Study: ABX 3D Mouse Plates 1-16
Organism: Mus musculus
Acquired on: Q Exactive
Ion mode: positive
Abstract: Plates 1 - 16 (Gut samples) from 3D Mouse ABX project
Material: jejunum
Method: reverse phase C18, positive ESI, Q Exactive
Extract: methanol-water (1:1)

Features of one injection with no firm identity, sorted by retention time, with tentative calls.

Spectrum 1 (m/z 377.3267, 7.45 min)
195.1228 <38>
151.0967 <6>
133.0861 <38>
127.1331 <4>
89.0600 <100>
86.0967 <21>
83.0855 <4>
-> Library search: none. No formula scored well. Small ions: 133.0861 C6H13O3+, 89.0600 C4H9O2+, 86.0967 C5H12N+. Often a marker: 133.0861 (polyethylene glycol unit), 89.0600 (polyethylene glycol unit), 86.0967 (leucine or isoleucine immonium); isomers are possible.

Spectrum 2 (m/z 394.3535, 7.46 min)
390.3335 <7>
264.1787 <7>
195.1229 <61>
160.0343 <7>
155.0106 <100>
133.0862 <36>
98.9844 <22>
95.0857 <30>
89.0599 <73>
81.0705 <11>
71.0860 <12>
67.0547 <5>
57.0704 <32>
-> Best ion formula, uncertain: C21H48NO5+.
Peak formulas, by exact mass: 57.0704: C4H9+; 67.0547: C5H7+; 71.0860: C5H11+; 81.0705: C6H9+; 95.0857: C7H11+; 195.1229: C8H19O5+
Chance of each structure for C21H44O5 [M+NH4]+: 2-[2-[2-(2-tridecoxyethoxy)ethoxy]ethoxy]ethanol, CCCCCCCCCCCCCOCCOCCOCCOCCO (0.27); 2-[2-[2-(2-tridecan-7-yloxyethoxy)ethoxy]ethoxy]ethanol, CCCCCCC(CCCCCC)OCCOCCOCCOCCO (0.04); CCCCCCCCCCCC(C)OCCOCCOCCOCCO (in silico) (0.04); something else (0.65)

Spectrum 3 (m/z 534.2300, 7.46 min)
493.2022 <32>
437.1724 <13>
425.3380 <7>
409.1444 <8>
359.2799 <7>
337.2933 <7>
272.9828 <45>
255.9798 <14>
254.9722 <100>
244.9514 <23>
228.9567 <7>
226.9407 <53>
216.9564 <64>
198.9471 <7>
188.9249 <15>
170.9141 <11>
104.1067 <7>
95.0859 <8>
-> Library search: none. No formula scored well. Small ions: 104.1067 C5H14NO+, 95.0859 C7H11+.
